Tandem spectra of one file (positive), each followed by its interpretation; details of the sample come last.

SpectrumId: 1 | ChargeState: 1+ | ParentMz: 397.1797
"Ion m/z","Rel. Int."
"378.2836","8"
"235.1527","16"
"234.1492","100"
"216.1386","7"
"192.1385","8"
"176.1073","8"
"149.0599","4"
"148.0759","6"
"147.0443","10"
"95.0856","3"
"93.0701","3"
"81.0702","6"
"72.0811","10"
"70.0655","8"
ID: Tentative composition C19H29N2O5S+. Likely class: Carboxylic acids and derivatives. (p = 0.81). RT 2.9 min.
Fragment ions: 70.0655 = C4H8N+; 72.0811 = C4H10N+; 81.0702 = C6H9+; 147.0443 = C9H7O2+; 148.0759 = C9H10NO+; 149.0599 = C9H9O2+; 176.1073 = C11H14NO+; 192.1385 = C12H18NO+; 216.1386 = C14H18NO+; 234.1492 = C14H20NO2+

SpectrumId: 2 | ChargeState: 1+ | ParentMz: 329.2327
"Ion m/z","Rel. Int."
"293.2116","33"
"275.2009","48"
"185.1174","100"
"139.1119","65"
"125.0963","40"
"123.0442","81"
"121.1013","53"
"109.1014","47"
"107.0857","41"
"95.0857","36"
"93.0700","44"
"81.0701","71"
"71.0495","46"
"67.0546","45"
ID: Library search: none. No formula scored well. Neutral losses: 2 H2O to 293.2116, 3 H2O to 275.2009. Small ions: 139.1119 C9H15O+, 125.0963 C8H13O+, 123.0442 C7H7O2+, 109.1014 C8H13+, 107.0857 C8H11+, 95.0857 C7H11+, 93.0700 C7H9+, 81.0701 C6H9+, 71.0495 C4H7O+, 67.0546 C5H7+. RT 3.0 min.

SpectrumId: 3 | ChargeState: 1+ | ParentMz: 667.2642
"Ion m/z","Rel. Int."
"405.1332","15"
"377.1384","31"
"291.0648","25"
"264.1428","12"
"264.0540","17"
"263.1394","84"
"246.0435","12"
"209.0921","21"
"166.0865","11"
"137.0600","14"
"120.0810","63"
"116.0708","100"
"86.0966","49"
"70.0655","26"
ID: Tentative composition C30H43N4O11S+. Likely class: Carboxylic acids and derivatives. (p = 0.74). RT 2.9 min.
Fragment ions: 70.0655 = C4H8N+; 86.0966 = C5H12N+; 116.0708 = C5H10NO2+; 120.0810 = C8H10N+; 137.0600 = C8H9O2+; 166.0865 = C9H12NO2+; 209.0921 = C10H13N2O3+; 246.0435 = C9H12NO5S+; 263.1394 = C14H19N2O3+; 264.0540 = C9H14NO6S+; 405.1332 = C16H25N2O8S+

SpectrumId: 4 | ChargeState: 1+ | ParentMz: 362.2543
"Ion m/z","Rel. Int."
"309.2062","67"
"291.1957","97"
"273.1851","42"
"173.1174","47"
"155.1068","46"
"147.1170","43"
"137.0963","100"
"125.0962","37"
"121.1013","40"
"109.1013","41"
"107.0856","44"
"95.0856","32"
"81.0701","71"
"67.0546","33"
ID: [M+NH4]+ of C18H32O6; a weak lead is delta14-9-PhytoF, CCC(O)C=CC(O)C1CC(O)C(CCCCCCCC(=O)O)O1 or something close to it. (p = 0.59). RT 3.0 min.
Ranked candidates for C18H32O6 [M+NH4]+: delta14-10-PhytoF, CCC(O)C=CC1OC(C(O)CCCCCCCC(=O)O)CC1O 0.13; delta14-9-PhytoF, CCC(O)C=CC(O)C1CC(O)C(CCCCCCCC(=O)O)O1 0.09; delta10-13-PhytoF, CCC1OC(C(O)C=CC(O)CCCCCCCC(=O)O)CC1O 0.04; FA 18:2+4O, CCC(O)C1CC(O)C(C=CC(O)CCCCCCCC(=O)O)O1 0.04; none of these 0.70
Fragment ions: 67.0546 = C5H7+; 81.0701 = C6H9+; 95.0856 = C7H11+; 107.0856 = C8H11+; 109.1013 = C8H13+; 125.0962 = C8H13O+; 137.0963 = C9H13O+; 147.1170 = C11H15+; 155.1068 = C9H15O2+; 173.1174 = C9H17O3+; 273.1851 = C18H25O2+; 291.1957 = C18H27O3+; 309.2062 = C18H29O4+

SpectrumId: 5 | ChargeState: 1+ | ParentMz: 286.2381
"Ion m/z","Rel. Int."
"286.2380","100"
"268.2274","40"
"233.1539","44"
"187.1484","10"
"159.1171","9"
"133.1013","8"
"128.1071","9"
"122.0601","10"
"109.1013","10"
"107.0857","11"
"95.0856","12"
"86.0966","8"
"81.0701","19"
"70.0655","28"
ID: The ion is C16H32NO3+. This scan alone may not settle the call. (p = 0.94). RT 3.0 min.
Fragment ions: 70.0655 = C4H8N+; 81.0701 = C6H9+; 86.0966 = C5H12N+; 95.0856 = C7H11+; 107.0857 = C8H11+; 109.1013 = C8H13+; 122.0601 = C7H8NO+; 128.1071 = C7H14NO+; 187.1484 = C14H19+; 268.2274 = C16H30NO2+; 286.2380 = precursor

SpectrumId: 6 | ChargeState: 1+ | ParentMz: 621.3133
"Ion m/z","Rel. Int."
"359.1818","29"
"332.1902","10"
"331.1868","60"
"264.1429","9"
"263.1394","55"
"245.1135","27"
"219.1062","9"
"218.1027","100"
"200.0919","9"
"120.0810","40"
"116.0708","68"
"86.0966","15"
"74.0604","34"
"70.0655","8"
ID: Likely formula C30H44N4O10 ([M+H]+, ion C30H45N4O10+). (p = 0.82). RT 2.9 min.
Fragment ions: 70.0655 = C4H8N+; 74.0604 = C3H8NO+; 86.0966 = C5H12N+; 116.0708 = C5H10NO2+; 120.0810 = C8H10N+; 200.0919 = C9H14NO4+; 218.1027 = C9H16NO5+; 245.1135 = C10H17N2O5+; 263.1394 = C14H19N2O3+; 331.1868 = C15H27N2O6+; 359.1818 = C16H27N2O7+

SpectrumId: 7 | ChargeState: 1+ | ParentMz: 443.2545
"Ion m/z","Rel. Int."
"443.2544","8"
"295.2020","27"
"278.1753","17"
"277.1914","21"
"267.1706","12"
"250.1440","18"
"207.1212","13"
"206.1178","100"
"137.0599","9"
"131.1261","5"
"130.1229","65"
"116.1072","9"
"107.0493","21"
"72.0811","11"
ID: Likely formula C25H34N2O5 ([M+H]+, ion C25H35N2O5+). (p = 0.80). RT 2.9 min.
Ranked candidates for C25H34N2O5 [M+H]+: O=C(CCc1ccc(O)cc1)NCCCN(CCCCO)C(=O)CCc1ccc(O)cc1 (in silico) 0.18; none of these 0.82
Fragment ions: 72.0811 = C4H10N+; 107.0493 = C7H7O+; 116.1072 = C6H14NO+; 130.1229 = C7H16NO+; 137.0599 = C8H9O2+; 206.1178 = C12H16NO2+; 250.1440 = C14H20NO3+; 267.1706 = C14H23N2O3+; 277.1914 = C16H25N2O2+; 278.1753 = C16H24NO3+; 295.2020 = C16H27N2O3+; 443.2544 = precursor

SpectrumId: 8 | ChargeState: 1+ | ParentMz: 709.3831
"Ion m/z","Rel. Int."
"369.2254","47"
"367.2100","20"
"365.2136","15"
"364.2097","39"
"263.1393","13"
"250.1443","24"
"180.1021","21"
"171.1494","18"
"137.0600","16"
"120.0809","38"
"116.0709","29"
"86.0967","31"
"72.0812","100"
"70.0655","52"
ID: Tentative composition C39H49N8O5+. (p = 0.53). RT 2.9 min.
Fragment ions: 70.0655 = C4H8N+; 72.0812 = C4H10N+; 86.0967 = C5H12N+; 116.0709 = C5H10NO2+; 120.0809 = C8H10N+; 137.0600 = C8H9O2+; 171.1494 = C9H19N2O+; 180.1021 = C10H14NO2+; 250.1443 = C14H20NO3+; 263.1393 = C14H19N2O3+; 364.2097 = C16H26N7O3+; 367.2100 = C16H27N6O4+; 369.2254 = C16H29N6O4+

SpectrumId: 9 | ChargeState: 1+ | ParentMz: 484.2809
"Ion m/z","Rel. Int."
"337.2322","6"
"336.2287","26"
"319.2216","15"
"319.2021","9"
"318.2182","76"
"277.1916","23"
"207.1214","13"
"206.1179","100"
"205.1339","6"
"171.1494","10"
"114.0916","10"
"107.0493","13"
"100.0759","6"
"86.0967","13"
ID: Tentatively CC(=O)NCCCCN(CCCNC(=O)CCc1ccc(O)cc1)C(=O)CCc1ccc(O)cc1 (C27H37N3O5, [M+H]+). (p = 0.64). RT 2.9 min.
Ranked candidates for C27H37N3O5 [M+H]+: CC(=O)NCCCCN(CCCNC(=O)CCc1ccc(O)cc1)C(=O)CCc1ccc(O)cc1 0.64; none of these 0.36
Fragment ions: 86.0967 = C5H12N+; 100.0759 = C5H10NO+; 107.0493 = C7H7O+; 114.0916 = C6H12NO+; 171.1494 = C9H19N2O+; 205.1339 = C12H17N2O+; 206.1179 = C12H16NO2+; 277.1916 = C16H25N2O2+; 318.2182 = C18H28N3O2+; 319.2021 = C18H27N2O3+; 336.2287 = C18H30N3O3+

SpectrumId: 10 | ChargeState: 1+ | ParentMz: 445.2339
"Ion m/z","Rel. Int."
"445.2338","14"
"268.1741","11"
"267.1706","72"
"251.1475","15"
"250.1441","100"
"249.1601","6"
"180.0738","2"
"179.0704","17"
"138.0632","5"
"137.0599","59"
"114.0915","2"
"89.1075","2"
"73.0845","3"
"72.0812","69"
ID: Tentatively JBIR-94, COc1cc(CCC(=O)NCCCCNC(=O)CCc2ccc(O)c(OC)c2)ccc1O (C24H32N2O6, [M+H]+). Likely class: Phenols. (p = 0.70). RT 2.9 min.
Ranked candidates for C24H32N2O6 [M+H]+: JBIR-94, COc1cc(CCC(=O)NCCCCNC(=O)CCc2ccc(O)c(OC)c2)ccc1O 0.70; none of these 0.30
Fragment ions: 72.0812 = C4H10N+; 137.0599 = C8H9O2+; 179.0704 = C10H11O3+; 249.1601 = C14H21N2O2+; 250.1441 = C14H20NO3+; 267.1706 = C14H23N2O3+; 445.2338 = precursor

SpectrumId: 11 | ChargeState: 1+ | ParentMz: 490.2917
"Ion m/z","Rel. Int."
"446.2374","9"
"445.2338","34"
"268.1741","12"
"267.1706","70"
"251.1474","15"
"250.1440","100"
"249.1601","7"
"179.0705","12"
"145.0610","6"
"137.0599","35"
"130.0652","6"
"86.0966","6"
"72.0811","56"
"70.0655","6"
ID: Tentative composition C26H40N3O6+. (p = 0.55). RT 2.9 min.
Fragment ions: 70.0655 = C4H8N+; 72.0811 = C4H10N+; 86.0966 = C5H12N+; 130.0652 = C9H8N+; 137.0599 = C8H9O2+; 145.0610 = C5H9N2O3+; 179.0705 = C10H11O3+; 249.1601 = C14H21N2O2+; 250.1440 = C14H20NO3+; 267.1706 = C14H23N2O3+; 445.2338 = C24H33N2O6+

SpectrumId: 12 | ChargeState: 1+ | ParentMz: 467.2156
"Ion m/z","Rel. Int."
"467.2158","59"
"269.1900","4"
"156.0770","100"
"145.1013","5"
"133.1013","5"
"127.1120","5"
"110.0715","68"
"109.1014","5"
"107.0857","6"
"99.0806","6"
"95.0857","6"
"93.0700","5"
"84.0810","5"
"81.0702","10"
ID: The ion is C24H32N2NaO6+. Another ion of the same compound would help confirm this. RT 2.9 min.

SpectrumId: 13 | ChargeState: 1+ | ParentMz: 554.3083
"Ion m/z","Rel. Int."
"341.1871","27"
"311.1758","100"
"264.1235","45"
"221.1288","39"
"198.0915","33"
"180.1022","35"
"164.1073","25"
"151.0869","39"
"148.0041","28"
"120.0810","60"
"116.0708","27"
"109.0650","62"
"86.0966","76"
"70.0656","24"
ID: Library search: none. No formula scored well. Small ions: 164.1073 C10H14NO+, 151.0869 C8H11N2O+, 120.0810 C8H10N+, 116.0708 C5H10NO2+, 109.0650 C7H9O+, 86.0966 C5H12N+, 70.0656 C4H8N+. Often a marker: 120.0810 (phenylalanine immonium), 86.0966 (leucine or isoleucine immonium), 70.0656 (proline immonium); isomers are possible. RT 2.9 min.

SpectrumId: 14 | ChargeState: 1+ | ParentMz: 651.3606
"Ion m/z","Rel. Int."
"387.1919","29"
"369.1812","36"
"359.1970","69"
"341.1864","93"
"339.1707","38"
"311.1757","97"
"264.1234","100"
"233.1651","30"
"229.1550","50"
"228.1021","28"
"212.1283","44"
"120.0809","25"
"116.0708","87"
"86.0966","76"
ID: Tentative composition C32H51N4O10+. (p = 0.64). RT 2.9 min.
Fragment ions: 86.0966 = C5H12N+; 116.0708 = C5H10NO2+; 120.0809 = C8H10N+; 212.1283 = C11H18NO3+; 228.1021 = C14H14NO2+; 229.1550 = C11H21N2O3+; 233.1651 = C14H21N2O+; 264.1234 = C14H18NO4+; 311.1757 = C19H23N2O2+; 339.1707 = C20H23N2O3+; 341.1864 = C20H25N2O3+; 359.1970 = C20H27N2O4+; 369.1812 = C21H25N2O4+; 387.1919 = C21H27N2O5+

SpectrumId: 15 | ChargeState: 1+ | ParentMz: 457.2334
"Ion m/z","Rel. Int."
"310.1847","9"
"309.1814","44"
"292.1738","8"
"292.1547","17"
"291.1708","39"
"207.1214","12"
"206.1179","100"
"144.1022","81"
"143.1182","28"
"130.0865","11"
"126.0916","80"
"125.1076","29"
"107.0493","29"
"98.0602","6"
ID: Tentative composition C25H33N2O6+. (p = 0.50). RT 2.9 min.
Ranked candidates for C25H32N2O6 [M+H]+: O=C(O)CCCN(CCCNC(=O)CCc1ccc(O)cc1)C(=O)CCc1ccc(O)cc1 (in silico) 0.12; none of these 0.88
Fragment ions: 98.0602 = C5H8NO+; 107.0493 = C7H7O+; 125.1076 = C7H13N2+; 126.0916 = C7H12NO+; 130.0865 = C6H12NO2+; 143.1182 = C7H15N2O+; 144.1022 = C7H14NO2+; 206.1179 = C12H16NO2+; 291.1708 = C16H23N2O3+; 292.1547 = C16H22NO4+; 309.1814 = C16H25N2O4+

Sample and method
Organism: Mus musculus
Mass spectrometer: Q Exactive
Material: feces
Method: C18 positive mode DDA Q Exactive
Study: Maternal Infant Mouse Antibiotics
